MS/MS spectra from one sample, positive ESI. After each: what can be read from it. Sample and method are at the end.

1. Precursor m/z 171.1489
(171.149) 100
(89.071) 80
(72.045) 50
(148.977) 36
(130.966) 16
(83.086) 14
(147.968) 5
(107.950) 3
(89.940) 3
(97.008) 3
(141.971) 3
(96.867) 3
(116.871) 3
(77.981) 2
Tentatively 3-Cyclohexyl-1,1-dimethylurea, CN(C)C(=O)NC1CCCCC1 (C9H18N2O, [M+H]+). Eluted at 1.1 min.
Annotated peaks: 72.045 = C3H6NO+ loss of C6H13N; 83.086 = C6H11+ loss of C3H8N2O; 89.071 = C3H9N2O+ loss of C6H10; 171.149 = C9H19N2O+ (precursor)
Candidates for C9H18N2O [M+H]+, with the chance of each: 3-Cyclohexyl-1,1-dimethylurea, CN(C)C(=O)NC1CCCCC1 58%; not listed 42%

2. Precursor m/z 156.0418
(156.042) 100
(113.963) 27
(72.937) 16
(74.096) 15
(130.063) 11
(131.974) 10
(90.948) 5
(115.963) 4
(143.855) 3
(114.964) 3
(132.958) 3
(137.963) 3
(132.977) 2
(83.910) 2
Reads as inorganic or metal-containing ion. This scan alone may not settle the call. Eluted at 0.7 min.

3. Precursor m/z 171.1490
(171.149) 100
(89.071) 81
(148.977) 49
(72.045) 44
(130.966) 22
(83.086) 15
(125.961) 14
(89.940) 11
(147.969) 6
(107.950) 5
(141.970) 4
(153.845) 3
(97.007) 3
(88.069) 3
Tentatively 3-Cyclohexyl-1,1-dimethylurea, CN(C)C(=O)NC1CCCCC1 (C9H18N2O, [M+H]+). Eluted at 0.6 min.
Annotated peaks: 72.045 = C3H6NO+ loss of C6H13N; 83.086 = C6H11+ loss of C3H8N2O; 89.071 = C3H9N2O+ loss of C6H10; 171.149 = C9H19N2O+ (precursor)
Candidates for C9H18N2O [M+H]+, with the chance of each: 3-Cyclohexyl-1,1-dimethylurea, CN(C)C(=O)NC1CCCCC1 59%; not listed 41%

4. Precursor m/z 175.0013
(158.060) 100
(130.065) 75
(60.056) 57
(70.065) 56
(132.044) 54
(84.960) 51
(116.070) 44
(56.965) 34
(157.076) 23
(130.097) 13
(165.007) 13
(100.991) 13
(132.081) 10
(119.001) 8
Ion formula probably C5H4KN4O+. This ion alone may not settle the call. Much of the strong signal is not assigned to this ion. Eluted at 0.4 min.

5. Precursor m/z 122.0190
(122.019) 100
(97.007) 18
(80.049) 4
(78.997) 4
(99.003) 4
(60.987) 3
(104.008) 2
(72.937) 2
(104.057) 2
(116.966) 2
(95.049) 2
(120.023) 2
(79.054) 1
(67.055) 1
Mass differences fit H2O to 104.008. Eluted at 0.4 min.

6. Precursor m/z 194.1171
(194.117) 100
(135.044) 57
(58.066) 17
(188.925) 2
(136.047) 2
Tentatively (4-carboxyphenyl)methyl-trimethylazanium, C[N+](C)(C)Cc1ccc(C(=O)O)cc1 (C11H16NO2, [M]+). Eluted at 1.1 min.
Annotated peaks: 58.066 = C3H8N+ loss of C8H8O2; 135.044 = C8H7O2+ loss of C3H9N; 194.117 = C11H16NO2+ (precursor)
Candidates for C11H16NO2 [M]+, with the chance of each: (4-carboxyphenyl)methyl-trimethylazanium, C[N+](C)(C)Cc1ccc(C(=O)O)cc1 58%; (3-carboxyphenyl)methyl-trimethylazanium, C[N+](C)(C)Cc1cccc(C(=O)O)c1 6%; not listed 36%

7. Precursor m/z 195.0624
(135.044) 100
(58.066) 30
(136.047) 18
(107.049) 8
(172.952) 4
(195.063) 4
Not annotated. Eluted at 0.7 min.

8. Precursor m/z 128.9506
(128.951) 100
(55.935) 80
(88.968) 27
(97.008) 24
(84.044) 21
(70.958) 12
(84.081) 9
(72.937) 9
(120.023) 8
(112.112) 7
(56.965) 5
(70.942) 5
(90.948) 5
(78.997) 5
Reads as inorganic or metal-containing ion. Eluted at 0.4 min.

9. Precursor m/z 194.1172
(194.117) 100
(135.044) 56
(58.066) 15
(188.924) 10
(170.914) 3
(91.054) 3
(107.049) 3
Tentatively (4-carboxyphenyl)methyl-trimethylazanium, C[N+](C)(C)Cc1ccc(C(=O)O)cc1 (C11H16NO2, [M]+). Eluted at 0.6 min.
Annotated peaks: 58.066 = C3H8N+ loss of C8H8O2; 91.054 = C7H7+ loss of C4H9NO2; 107.049 = C7H7O+ loss of C4H9NO; 135.044 = C8H7O2+ loss of C3H9N; 194.117 = C11H16NO2+ (precursor)
Candidates for C11H16NO2 [M]+, with the chance of each: (4-carboxyphenyl)methyl-trimethylazanium, C[N+](C)(C)Cc1ccc(C(=O)O)cc1 56%; (3-carboxyphenyl)methyl-trimethylazanium, C[N+](C)(C)Cc1cccc(C(=O)O)c1 6%; not listed 38%

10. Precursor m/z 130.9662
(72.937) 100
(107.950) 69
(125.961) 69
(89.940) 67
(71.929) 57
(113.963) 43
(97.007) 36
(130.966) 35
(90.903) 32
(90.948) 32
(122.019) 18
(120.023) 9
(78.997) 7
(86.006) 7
Probably not a sample metabolite as such: iron adduct ion, FeC2H5NO2+. Eluted at 0.9 min.

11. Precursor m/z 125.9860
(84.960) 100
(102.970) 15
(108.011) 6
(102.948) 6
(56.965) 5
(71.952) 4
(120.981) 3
Reads as inorganic or metal-containing ion. Eluted at 0.6 min.

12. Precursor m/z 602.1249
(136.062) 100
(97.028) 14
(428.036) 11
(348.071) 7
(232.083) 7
Tentatively CCCOC1OC(COP(=O)(O)OP(=O)(O)OCC2OC(n3cnc4c(N)ncnc43)C(O)C2O)C(O)C1O or a related isomer (C18H29N5O14P2, [M+H]+). Likely class: Purine nucleotides. Eluted at 0.4 min.
Annotated peaks: 97.028 = C5H5O2+; 136.062 = C5H6N5+; 232.083 = C10H10N5O2+
Candidates for C18H29N5O14P2 [M+H]+, with the chance of each: CC(C)OC1OC(COP(=O)(O)OP(=O)(O)OCC2OC(n3cnc4c(N)ncnc43)C(O)C2O)C(O)C1O 13%; CCCOC1OC(COP(=O)(O)OP(=O)(O)OCC2OC(n3cnc4c(N)ncnc43)C(O)C2O)C(O)C1O 4%; not listed 83%

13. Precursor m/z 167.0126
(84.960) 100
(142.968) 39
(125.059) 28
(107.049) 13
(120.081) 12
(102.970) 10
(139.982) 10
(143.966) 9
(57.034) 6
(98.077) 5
Reads as inorganic or metal-containing ion. This scan alone may not settle the call. Eluted at 0.6 min.

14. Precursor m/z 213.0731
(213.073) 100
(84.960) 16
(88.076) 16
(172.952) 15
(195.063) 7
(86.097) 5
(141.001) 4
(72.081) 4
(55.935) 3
Mass differences fit H2O to 195.063. Eluted at 0.5 min.

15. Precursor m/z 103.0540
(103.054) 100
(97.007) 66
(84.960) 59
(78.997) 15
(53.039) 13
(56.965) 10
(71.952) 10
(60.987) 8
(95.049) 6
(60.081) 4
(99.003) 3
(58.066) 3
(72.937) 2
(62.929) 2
The ion is C8H7+. This scan alone may not settle the call. Much of the strong signal is not assigned to this ion. Eluted at 0.5 min.

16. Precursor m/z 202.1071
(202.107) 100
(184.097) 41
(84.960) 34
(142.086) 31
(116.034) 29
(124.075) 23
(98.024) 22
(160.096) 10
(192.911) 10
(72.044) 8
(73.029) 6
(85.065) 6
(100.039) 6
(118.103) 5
[M+H-H2O]+ of C9H17NO5, probably pantothenic acid, CC(C)(CO)C(O)C(=O)NCCC(=O)O. Likely class: Organooxygen compounds. Eluted at 0.5 min.
Annotated peaks: 72.044 = C3H6NO+ loss of C6H10O3; 73.029 = C3H5O2+ loss of C6H11NO2; 85.065 = C5H9O+ loss of C4H7NO3; 98.024 = C4H4NO2+ loss of C5H12O2; 100.039 = C4H6NO2+ loss of C5H10O2; 116.034 = C4H6NO3+ from *C(=O)NCCC(=O)O; 124.075 = C7H10NO+ loss of C2H6O3; 142.086 = C7H12NO2+ loss of C2H4O2; 160.096 = C7H14NO3+ loss of C2H2O; 184.097 = C9H14NO3+ loss of H2O; 202.107 = C9H16NO4+ (precursor)
Candidates for C9H17NO5 [M+H-H2O]+, with the chance of each: pantothenic acid, CC(C)(CO)C(O)C(=O)NCCC(=O)O 87%; not listed 13%

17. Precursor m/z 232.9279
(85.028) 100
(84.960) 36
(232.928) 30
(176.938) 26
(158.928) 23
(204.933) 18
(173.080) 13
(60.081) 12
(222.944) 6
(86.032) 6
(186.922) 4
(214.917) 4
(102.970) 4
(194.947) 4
Reads as inorganic or metal-containing ion. Eluted at 0.7 min.

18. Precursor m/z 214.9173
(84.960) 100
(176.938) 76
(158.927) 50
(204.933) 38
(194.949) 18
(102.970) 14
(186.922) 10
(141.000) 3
Reads as inorganic or metal-containing ion. Eluted at 0.6 min.

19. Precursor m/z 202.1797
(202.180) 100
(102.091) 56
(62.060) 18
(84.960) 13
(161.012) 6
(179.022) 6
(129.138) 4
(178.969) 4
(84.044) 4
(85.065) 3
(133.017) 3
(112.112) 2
Tentatively 4-Hydroxy-1-(2-hydroxyethyl)-2,2,6,6-tetramethylpiperidine, CC1(C)CC(O)CC(C)(C)N1CCO (C11H23NO2, [M+H]+). Eluted at 0.3 min.
Annotated peaks: 62.060 = C2H8NO+ loss of C9H16O; 84.044 = C4H6NO+ loss of C7H18O; 85.065 = C5H9O+ loss of C6H15NO; 102.091 = C5H12NO+ loss of C6H12O; 202.180 = C11H24NO2+ (precursor)
Candidates for C11H23NO2 [M+H]+, with the chance of each: 4-Hydroxy-1-(2-hydroxyethyl)-2,2,6,6-tetramethylpiperidine, CC1(C)CC(O)CC(C)(C)N1CCO 65%; not listed 35%

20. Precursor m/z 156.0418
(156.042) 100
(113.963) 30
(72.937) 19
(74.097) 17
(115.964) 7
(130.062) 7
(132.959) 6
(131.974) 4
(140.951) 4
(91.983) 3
Reads as inorganic or metal-containing ion. This scan alone may not settle the call. Eluted at 1.2 min.

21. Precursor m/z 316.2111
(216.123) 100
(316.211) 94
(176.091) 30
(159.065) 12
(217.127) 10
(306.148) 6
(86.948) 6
Tentatively COC(=O)CCC(=O)OCCN1C(C)(C)CC(O)CC1(C)C (C16H29NO5, [M+H]+). Eluted at 1.2 min.
Annotated peaks: 159.065 = C7H11O4+ loss of C9H19NO; 176.091 = C7H14NO4+ loss of C9H16O; 216.123 = C10H18NO4+ loss of C6H12O; 316.211 = C16H30NO5+ (precursor)
Candidates for C16H29NO5 [M+H]+, with the chance of each: COC(=O)CCC(=O)OCCN1C(C)(C)CC(O)CC1(C)C 62%; C=C(CC(=O)OC)OOCCN1C(C)(C)CC(O)CC1(C)C 6%; COC(=O)CCC(=O)OCCN1C(C)(C)CCC(O)C1(C)C 3%; not listed 29%

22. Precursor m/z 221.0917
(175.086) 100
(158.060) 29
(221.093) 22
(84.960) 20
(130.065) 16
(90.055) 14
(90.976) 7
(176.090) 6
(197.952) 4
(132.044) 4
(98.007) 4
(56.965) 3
Tentatively Oxindolylalanine, NC(CC1C(=O)Nc2ccccc21)C(=O)O (C11H12N2O3, [M+H]+). Eluted at 0.5 min.
Annotated peaks: 90.055 = C3H8NO2+ loss of C8H5NO; 130.065 = C9H8N+ loss of C2H5NO3; 158.060 = C10H8NO+ loss of CH5NO2; 175.086 = C10H11N2O+ loss of CH2O2; 221.093 = C11H13N2O3+ (precursor)
Candidates for C11H12N2O3 [M+H]+, with the chance of each: Oxindolylalanine, NC(CC1C(=O)Nc2ccccc21)C(=O)O 64%; O=C(O)C1CC2c3ccccc3NOC2N1 6%; not listed 30%

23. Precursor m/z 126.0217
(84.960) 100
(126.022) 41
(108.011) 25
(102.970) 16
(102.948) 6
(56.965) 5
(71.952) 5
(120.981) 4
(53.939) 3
C2H7NO3S, seen as [M+H]+; assigned to Taurine, NCCS(=O)(=O)O. Much of the strong signal is not assigned to this ion. Eluted at 0.4 min.

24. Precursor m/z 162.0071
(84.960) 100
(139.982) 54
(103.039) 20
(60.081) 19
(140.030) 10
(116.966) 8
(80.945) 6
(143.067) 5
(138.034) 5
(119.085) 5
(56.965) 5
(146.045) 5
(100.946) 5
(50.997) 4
Reads as inorganic or metal-containing ion. Eluted at 0.7 min.

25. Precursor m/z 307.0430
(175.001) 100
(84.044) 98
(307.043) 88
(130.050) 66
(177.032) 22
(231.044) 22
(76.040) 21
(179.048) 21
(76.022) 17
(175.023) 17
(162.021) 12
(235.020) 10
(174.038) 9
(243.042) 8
[M+K]+ of C10H12N4O5, probably Inosine, O=c1nc[nH]c2c1ncn2C1OC(CO)C(O)C1O. This ion alone may not settle the call. Eluted at 0.4 min.
Annotated peaks: 76.040 = C2H6NO2+; 84.044 = C4H6NO+; 130.050 = C5H8NO3+ loss of C5H4KN3O2; 175.001 = C5H4KN4O+ loss of C5H8O4; 307.043 = C10H12KN4O5+ (precursor)

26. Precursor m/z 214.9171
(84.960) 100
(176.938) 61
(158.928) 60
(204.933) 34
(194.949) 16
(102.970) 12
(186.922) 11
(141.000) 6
Reads as inorganic or metal-containing ion. Eluted at 1.2 min.

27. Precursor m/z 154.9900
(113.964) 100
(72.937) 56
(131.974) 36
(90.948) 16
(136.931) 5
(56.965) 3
Reads as inorganic or metal-containing ion. Eluted at 0.6 min.

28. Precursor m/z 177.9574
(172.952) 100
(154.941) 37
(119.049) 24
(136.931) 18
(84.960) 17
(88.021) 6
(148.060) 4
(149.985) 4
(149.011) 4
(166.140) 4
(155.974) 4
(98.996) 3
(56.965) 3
Reads as inorganic or metal-containing ion. Eluted at 0.4 min.

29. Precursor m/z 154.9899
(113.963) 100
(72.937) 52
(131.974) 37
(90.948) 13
Reads as inorganic or metal-containing ion. Eluted at 1.1 min.

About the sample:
Sample origin: Mus musculus
Acquired on: Q Exactive
Preparation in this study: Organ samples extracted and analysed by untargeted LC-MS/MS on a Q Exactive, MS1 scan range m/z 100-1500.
Sex: female
Dataset: ABX 3D Mouse Plates 22-28
Tags: 3DMouse
